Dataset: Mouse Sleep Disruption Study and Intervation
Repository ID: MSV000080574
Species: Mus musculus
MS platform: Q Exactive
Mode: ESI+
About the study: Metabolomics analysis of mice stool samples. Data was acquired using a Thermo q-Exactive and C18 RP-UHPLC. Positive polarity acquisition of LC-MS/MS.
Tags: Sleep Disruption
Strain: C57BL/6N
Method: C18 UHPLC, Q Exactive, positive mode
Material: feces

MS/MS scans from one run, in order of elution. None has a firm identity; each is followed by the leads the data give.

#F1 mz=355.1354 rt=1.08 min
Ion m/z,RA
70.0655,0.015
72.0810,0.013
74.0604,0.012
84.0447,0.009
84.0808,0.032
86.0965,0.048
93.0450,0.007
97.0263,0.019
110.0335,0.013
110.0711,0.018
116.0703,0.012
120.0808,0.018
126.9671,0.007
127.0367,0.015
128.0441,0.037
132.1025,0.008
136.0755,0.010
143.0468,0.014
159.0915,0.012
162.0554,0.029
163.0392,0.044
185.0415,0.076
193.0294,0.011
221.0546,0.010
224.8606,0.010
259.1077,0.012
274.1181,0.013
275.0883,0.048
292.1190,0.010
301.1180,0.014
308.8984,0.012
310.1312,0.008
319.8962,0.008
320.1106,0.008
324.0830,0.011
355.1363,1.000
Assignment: Fragments with one fitting formula: 132.1025 C6H14NO2+, 120.0808 C8H10N+, 116.0703 C5H10NO2+, 110.0711 C5H8N3+, 93.0450 C5H5N2+, 86.0965 C5H12N+, 84.0808 C5H10N+, 84.0447 C4H6NO+, 74.0604 C3H8NO+, 72.0810 C4H10N+, 70.0655 C4H8N+. Often a marker: 120.0808 (phenylalanine immonium), 110.0711 (histidine immonium), 86.0965 (leucine or isoleucine immonium); isomers are possible. Formula candidates: C13H19N6O6+, score 0.09. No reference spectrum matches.

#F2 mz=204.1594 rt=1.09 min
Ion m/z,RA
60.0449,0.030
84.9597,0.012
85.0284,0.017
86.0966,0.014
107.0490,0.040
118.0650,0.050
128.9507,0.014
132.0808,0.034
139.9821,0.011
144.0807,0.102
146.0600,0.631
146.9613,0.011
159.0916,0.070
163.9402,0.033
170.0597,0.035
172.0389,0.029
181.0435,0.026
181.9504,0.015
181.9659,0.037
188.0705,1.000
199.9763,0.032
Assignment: No formula scored well. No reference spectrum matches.

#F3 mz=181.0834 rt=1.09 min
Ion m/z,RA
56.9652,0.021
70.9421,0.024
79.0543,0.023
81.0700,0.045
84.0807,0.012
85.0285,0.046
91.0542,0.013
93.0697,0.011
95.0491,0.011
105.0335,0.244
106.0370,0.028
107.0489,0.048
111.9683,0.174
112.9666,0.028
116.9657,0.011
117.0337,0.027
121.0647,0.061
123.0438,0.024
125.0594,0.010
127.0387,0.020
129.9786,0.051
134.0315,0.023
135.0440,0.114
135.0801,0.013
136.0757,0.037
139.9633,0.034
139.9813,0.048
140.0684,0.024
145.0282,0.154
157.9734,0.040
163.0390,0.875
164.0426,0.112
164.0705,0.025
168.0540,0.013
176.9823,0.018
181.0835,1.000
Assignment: Tentative composition C8H14NaO3+. The call may need more than this one scan. Some main peaks are unassigned, so the spectrum may be mixed.

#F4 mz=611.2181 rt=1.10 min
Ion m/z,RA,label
61.0289,0.063,C2H5O2+
73.0286,0.036,
85.0285,0.194,C4H5O2+
91.0391,0.156,C3H7O3+
97.0284,0.081,C5H5O2+
107.0491,1.000,C7H7O+
108.0525,0.059,
127.0389,0.108,C6H7O3+
145.0495,0.165,C6H9O4+
146.0526,0.014,
163.0601,0.217,C6H11O5+
164.0639,0.016,
309.0935,0.021,
447.3459,0.030,
Assignment: Likely formula C25H38O17 ([M+H]+, ion C25H39O17+). Class: Organooxygen compounds. Confidence 0.89.

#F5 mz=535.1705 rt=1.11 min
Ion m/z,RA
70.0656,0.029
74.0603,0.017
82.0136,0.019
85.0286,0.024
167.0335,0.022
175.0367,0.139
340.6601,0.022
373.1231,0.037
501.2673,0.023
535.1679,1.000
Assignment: Fragments with one fitting formula: 85.0286 C4H5O2+, 74.0603 C3H8NO+, 70.0656 C4H8N+. Often a marker: 70.0656 (proline immonium); isomers are possible. No formula scored well. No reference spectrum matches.

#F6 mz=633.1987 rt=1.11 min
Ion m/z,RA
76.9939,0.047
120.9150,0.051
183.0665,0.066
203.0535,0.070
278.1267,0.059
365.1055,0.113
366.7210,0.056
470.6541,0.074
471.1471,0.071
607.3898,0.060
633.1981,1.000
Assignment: Tentative composition C25H38NaO17+.

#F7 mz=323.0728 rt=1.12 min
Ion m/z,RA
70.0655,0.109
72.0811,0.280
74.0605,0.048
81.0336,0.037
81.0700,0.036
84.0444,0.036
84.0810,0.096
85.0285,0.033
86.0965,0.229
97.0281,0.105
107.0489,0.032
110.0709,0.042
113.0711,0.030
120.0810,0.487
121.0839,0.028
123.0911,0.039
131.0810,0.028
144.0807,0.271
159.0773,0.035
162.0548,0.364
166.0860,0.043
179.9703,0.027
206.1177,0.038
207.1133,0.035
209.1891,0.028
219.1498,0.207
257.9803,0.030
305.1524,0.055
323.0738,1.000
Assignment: Fragments with one fitting formula: 131.0810 C5H11N2O2+, 120.0810 C8H10N+, 113.0711 C5H9N2O+, 110.0709 C5H8N3+, 86.0965 C5H12N+, 85.0285 C4H5O2+, 84.0810 C5H10N+, 84.0444 C4H6NO+, 81.0700 C6H9+, 81.0336 C5H5O+, 74.0605 C3H8NO+, 72.0811 C4H10N+, 70.0655 C4H8N+. Often a marker: 120.0810 (phenylalanine immonium), 86.0965 (leucine or isoleucine immonium), 84.0810 (lysine or pipecolate immonium); isomers are possible. Formula candidates: C10H15N2O10+, score 0.19; C11H19N2O5S2+, score 0.13. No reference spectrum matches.

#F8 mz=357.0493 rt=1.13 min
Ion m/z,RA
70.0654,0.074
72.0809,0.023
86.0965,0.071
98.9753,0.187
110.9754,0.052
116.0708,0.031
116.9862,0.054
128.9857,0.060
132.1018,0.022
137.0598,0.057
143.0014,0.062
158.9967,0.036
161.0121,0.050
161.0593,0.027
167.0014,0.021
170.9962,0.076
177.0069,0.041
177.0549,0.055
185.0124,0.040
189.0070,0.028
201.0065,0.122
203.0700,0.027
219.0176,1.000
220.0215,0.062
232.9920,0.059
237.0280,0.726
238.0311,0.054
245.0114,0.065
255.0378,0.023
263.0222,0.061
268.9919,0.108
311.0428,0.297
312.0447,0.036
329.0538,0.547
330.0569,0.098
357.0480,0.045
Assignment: Precursor loses CO to 329.0538, CH2O2 to 311.0428. Formula candidates: C12H13N4O7S+, score 0.66; C14H14ClN2O7+, score 0.11. The first would be C12H12N4O7S as [M+H]+. Under C12H13N4O7S+: fragments: 329.0538 C11H13N4O6S+, 311.0428 C11H11N4O5S+, 237.0280 C5H9N4O5S+, 219.0176 C5H7N4O4S+, 177.0549 C10H9O3+, 137.0598 C8H9O2+, 110.9754 CH3O4S+, 98.9753 H3O4S+, 70.0654 C4H8N+. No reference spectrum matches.

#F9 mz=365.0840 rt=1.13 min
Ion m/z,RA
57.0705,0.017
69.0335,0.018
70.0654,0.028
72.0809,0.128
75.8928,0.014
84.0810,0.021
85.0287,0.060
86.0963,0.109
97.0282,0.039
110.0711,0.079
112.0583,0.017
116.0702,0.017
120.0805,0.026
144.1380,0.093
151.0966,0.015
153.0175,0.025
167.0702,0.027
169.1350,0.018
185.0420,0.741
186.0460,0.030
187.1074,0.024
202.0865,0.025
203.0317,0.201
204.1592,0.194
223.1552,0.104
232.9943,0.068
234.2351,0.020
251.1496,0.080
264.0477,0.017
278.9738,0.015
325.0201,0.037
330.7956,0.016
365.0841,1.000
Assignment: Precursor loses C6H10O5 to 203.0317. Fragments with one fitting formula: 110.0711 C5H8N3+, 86.0963 C5H12N+, 85.0287 C4H5O2+, 72.0809 C4H10N+. No formula scored well. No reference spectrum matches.

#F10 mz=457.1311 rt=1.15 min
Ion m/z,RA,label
69.0337,0.011,C4H5O+
70.0653,0.014,
71.0498,0.006,
73.0286,0.008,
81.0334,0.008,
81.0700,0.057,C6H9+
85.0285,0.222,C4H5O2+
86.0965,0.011,
87.0441,0.007,
91.0391,0.010,C3H7O3+
97.0284,0.077,C5H5O2+
99.0439,0.010,C5H7O2+
99.0804,0.091,C6H11O+
102.9987,0.006,
109.0285,0.013,C6H5O2+
115.0394,0.007,
121.0111,0.006,
123.0437,0.012,C7H7O2+
127.0389,0.098,C6H7O3+
137.0588,0.007,
140.0678,0.012,
145.0495,0.193,C6H9O4+
161.0593,0.007,
163.0603,0.049,C6H11O5+
187.1069,0.009,
221.0812,0.006,
230.9895,0.005,
279.1429,0.028,C12H23O7+ loss of C6H3NaO5
295.0784,0.008,
321.1020,0.006,
325.1115,0.007,
401.6776,0.007,
447.3466,0.011,
457.1311,1.000,precursor
Assignment: Likely formula C18H26O12 ([M+Na]+, ion C18H26NaO12+). Confidence 0.74.

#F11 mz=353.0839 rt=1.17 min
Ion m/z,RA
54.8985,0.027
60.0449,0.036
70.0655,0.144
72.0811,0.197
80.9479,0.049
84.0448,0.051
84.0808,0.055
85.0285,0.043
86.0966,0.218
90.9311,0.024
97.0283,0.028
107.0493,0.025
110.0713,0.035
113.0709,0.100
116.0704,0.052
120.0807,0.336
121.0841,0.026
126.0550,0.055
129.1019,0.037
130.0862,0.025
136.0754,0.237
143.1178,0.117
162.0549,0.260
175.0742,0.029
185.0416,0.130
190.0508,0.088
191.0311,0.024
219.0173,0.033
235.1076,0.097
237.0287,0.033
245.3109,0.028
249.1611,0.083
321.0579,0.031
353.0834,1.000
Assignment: Fragments with one fitting formula: 120.0807 C8H10N+, 116.0704 C5H10NO2+, 113.0709 C5H9N2O+, 107.0493 C7H7O+, 86.0966 C5H12N+, 85.0285 C4H5O2+, 84.0808 C5H10N+, 84.0448 C4H6NO+, 72.0811 C4H10N+, 70.0655 C4H8N+, 60.0449 C2H6NO+. Often a marker: 120.0807 (phenylalanine immonium), 86.0966 (leucine or isoleucine immonium), 84.0808 (lysine or pipecolate immonium); isomers are possible. Formula candidates: C12H13N6O7+, score 0.14; C12H21N2O6S2+, score 0.10. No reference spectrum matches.

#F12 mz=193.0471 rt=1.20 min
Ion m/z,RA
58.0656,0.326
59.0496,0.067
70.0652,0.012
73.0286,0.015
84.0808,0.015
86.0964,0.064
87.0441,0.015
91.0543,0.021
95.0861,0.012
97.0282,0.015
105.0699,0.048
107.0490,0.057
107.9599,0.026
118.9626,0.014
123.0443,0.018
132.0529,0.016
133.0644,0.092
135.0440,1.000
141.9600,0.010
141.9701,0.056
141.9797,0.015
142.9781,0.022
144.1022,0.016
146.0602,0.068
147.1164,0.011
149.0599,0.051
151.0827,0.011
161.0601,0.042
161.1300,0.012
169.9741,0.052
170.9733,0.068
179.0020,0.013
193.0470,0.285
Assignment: Fragments with one fitting formula: 59.0496 C3H7O+, 58.0656 C3H8N+. No formula scored well. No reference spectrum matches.

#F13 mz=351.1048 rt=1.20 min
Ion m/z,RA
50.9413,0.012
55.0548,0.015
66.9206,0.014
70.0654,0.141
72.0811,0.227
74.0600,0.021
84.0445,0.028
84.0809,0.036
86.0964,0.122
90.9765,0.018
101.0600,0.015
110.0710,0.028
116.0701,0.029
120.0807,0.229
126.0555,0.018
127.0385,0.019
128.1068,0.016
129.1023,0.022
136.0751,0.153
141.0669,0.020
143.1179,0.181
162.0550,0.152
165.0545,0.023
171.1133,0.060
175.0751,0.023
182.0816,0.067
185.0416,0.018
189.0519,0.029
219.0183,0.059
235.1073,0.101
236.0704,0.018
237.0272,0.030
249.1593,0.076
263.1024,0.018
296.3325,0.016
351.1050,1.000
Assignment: Precursor loses C6H10O5 to 189.0519. Fragments with one fitting formula: 129.1023 C6H13N2O+, 126.0555 C6H8NO2+, 120.0807 C8H10N+, 116.0701 C5H10NO2+, 110.0710 C5H8N3+, 101.0600 C5H9O2+, 86.0964 C5H12N+, 84.0809 C5H10N+, 84.0445 C4H6NO+, 74.0600 C3H8NO+, 72.0811 C4H10N+, 70.0654 C4H8N+, 55.0548 C4H7+. Often a marker: 120.0807 (phenylalanine immonium), 86.0964 (leucine or isoleucine immonium), 84.0809 (lysine or pipecolate immonium); isomers are possible. No formula scored well. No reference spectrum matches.

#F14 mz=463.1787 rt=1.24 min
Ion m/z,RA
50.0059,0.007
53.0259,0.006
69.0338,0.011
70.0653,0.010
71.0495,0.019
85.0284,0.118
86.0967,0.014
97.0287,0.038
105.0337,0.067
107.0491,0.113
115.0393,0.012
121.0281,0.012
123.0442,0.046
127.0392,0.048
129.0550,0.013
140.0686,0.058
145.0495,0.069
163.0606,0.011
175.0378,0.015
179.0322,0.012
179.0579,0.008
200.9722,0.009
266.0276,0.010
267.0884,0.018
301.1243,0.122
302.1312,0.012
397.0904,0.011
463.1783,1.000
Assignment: Fragments with one fitting formula: 129.0550 C6H9O3+, 127.0392 C6H7O3+, 123.0442 C7H7O2+, 115.0393 C5H7O3+, 97.0287 C5H5O2+, 86.0967 C5H12N+, 85.0284 C4H5O2+, 71.0495 C4H7O+, 70.0653 C4H8N+, 69.0338 C4H5O+. No formula scored well. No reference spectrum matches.

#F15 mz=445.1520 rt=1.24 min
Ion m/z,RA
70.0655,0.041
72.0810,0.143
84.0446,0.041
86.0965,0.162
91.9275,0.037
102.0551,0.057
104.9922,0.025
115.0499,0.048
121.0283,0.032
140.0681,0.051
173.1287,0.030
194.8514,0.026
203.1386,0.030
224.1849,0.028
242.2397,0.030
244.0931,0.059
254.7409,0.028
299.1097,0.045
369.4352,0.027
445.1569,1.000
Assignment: Fragments with one fitting formula: 115.0499 C4H7N2O2+, 102.0551 C4H8NO2+, 86.0965 C5H12N+, 84.0446 C4H6NO+, 72.0810 C4H10N+, 70.0655 C4H8N+. Often a marker: 86.0965 (leucine or isoleucine immonium), 84.0446 (glutamate or glutamine fragment), 70.0655 (proline immonium); isomers are possible. No formula scored well. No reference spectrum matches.

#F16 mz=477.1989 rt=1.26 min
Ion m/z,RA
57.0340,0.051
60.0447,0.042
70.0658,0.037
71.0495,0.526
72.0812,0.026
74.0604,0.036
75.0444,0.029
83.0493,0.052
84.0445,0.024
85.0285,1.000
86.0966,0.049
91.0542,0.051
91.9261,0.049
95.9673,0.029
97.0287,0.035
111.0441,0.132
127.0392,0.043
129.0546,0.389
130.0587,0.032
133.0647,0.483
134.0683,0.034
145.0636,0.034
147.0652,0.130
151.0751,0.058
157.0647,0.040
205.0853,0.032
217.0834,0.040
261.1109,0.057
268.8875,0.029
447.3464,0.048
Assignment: Fragments with one fitting formula: 91.0542 C7H7+, 85.0285 C4H5O2+, 83.0493 C5H7O+, 71.0495 C4H7O+, 57.0340 C3H5O+. No formula scored well. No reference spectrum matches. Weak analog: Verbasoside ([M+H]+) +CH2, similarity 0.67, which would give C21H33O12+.
